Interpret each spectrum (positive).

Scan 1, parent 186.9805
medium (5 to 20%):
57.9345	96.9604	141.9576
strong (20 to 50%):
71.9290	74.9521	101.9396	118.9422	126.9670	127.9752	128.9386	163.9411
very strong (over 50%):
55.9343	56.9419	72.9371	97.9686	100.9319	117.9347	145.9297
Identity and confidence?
Likely inorganic or metal-containing ion. RT 941 s.

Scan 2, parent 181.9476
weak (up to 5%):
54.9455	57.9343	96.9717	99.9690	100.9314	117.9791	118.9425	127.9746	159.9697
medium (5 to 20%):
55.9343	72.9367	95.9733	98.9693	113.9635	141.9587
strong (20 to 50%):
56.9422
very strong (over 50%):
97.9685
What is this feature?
Likely inorganic or metal-containing ion. RT 1037 s.

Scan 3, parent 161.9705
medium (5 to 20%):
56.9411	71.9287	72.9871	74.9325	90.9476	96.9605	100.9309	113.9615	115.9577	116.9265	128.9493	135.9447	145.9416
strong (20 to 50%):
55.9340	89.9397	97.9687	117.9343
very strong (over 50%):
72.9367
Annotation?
Likely inorganic or metal-containing ion. RT 993 s.

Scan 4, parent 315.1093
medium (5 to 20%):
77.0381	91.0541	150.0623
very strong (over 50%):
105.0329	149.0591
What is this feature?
Formula candidates: C12H19N4O4S+, score 0.15. RT 734 s.

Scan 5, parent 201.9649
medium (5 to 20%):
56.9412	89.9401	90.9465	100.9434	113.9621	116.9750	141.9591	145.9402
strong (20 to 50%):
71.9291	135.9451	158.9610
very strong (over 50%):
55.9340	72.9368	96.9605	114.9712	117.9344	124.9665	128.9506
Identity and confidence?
Likely inorganic or metal-containing ion. RT 956 s.

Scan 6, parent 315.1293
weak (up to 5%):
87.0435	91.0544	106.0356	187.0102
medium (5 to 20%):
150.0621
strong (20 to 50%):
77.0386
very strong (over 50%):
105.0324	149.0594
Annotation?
Formula candidates: C15H20N2NaO4+, score 0.09. RT 809 s.

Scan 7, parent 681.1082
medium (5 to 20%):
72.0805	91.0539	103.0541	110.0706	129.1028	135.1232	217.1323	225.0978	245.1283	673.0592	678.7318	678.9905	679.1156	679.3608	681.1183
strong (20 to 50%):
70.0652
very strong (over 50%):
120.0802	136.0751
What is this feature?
Formula candidates: C19H30N4O21P+, score 0.16. RT 354 s.

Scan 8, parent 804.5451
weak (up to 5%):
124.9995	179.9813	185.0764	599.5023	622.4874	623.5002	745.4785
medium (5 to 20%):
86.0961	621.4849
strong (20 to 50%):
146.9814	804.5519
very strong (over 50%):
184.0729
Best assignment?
Tentative composition C44H80NNaO8P+. RT 876 s.
Annotated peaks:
- 804.5519: C44H80NNaO8P+ (precursor)
- 146.9814: C2H5NaO4P+
- 86.0961: C5H12N+

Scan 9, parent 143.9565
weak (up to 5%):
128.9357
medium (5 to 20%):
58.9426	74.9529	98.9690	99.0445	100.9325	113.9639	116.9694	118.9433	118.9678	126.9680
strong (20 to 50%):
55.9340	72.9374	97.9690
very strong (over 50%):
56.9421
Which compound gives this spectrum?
Likely inorganic or metal-containing ion. RT 990 s.

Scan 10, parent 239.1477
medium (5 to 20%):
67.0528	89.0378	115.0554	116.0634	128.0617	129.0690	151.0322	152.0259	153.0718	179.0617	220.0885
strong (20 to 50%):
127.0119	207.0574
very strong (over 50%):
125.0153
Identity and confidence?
Unknown. RT 797 s.

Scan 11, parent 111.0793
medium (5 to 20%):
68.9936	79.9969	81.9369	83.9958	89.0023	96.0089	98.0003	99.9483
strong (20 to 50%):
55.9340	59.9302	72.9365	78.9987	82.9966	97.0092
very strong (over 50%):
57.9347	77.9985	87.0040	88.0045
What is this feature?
Tentative composition C7H11O+. This spectrum alone may not be enough to confirm it. Some main peaks are unassigned, so the spectrum may be mixed. RT 261 s.

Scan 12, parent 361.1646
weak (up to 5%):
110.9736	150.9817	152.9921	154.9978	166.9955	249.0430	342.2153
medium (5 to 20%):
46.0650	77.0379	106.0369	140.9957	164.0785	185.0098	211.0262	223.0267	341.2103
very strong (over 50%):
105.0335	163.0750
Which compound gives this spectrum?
Unknown. RT 600 s.

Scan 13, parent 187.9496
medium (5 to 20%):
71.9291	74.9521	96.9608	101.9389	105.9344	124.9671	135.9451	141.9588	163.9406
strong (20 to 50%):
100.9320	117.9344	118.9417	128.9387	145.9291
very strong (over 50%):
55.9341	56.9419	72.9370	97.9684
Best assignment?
Likely inorganic or metal-containing ion. RT 936 s.

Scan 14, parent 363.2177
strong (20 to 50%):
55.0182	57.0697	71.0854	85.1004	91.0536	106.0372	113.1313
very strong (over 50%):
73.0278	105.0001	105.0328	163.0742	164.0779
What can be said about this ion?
Formula candidates: C18H35O5S+, score 0.09. RT 527 s.

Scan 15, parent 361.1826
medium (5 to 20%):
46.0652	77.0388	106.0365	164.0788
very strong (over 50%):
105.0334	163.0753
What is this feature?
Unassigned. RT 813 s.

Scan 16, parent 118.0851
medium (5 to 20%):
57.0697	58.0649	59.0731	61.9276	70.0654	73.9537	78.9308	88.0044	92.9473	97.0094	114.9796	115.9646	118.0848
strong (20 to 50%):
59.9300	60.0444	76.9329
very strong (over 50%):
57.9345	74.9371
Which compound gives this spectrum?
Tentative composition C5H12NO2+. Some main peaks are unassigned, so the spectrum may be mixed. RT 879 s.

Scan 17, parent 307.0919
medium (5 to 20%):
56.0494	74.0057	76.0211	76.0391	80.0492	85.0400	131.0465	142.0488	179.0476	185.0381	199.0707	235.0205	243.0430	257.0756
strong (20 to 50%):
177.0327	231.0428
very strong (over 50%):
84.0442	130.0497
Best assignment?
No annotation. RT 71 s.

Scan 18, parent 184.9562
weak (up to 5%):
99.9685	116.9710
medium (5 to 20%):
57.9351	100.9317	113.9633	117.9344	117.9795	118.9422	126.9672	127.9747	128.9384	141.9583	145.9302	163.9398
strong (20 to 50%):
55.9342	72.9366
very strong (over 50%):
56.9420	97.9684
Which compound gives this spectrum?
Likely inorganic or metal-containing ion. RT 1048 s.

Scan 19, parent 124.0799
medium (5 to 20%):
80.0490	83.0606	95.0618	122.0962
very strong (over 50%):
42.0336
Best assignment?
Unassigned. RT 815 s.

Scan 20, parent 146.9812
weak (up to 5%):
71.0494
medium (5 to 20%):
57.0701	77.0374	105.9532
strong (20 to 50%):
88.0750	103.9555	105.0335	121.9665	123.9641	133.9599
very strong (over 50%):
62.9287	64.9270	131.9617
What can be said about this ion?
Likely inorganic or metal-containing ion. RT 855 s.

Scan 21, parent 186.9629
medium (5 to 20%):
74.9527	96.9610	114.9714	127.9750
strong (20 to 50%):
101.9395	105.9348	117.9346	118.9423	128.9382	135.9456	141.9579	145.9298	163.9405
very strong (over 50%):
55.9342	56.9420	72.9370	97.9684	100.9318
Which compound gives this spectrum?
Likely inorganic or metal-containing ion. RT 932 s.

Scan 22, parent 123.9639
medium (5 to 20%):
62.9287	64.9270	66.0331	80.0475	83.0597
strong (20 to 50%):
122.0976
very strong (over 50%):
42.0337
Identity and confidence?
Unassigned. RT 865 s.

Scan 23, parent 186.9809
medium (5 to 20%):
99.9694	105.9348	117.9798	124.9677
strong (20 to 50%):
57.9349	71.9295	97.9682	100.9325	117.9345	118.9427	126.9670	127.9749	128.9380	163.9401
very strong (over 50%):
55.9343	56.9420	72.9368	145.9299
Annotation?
Likely inorganic or metal-containing ion. RT 1025 s.

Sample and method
Organism or sample type: Mus musculus
MS platform: impact II
Method: reversed-phase C18, positive mode, Impact II QTOF
Material: brown adipose tissue
Study: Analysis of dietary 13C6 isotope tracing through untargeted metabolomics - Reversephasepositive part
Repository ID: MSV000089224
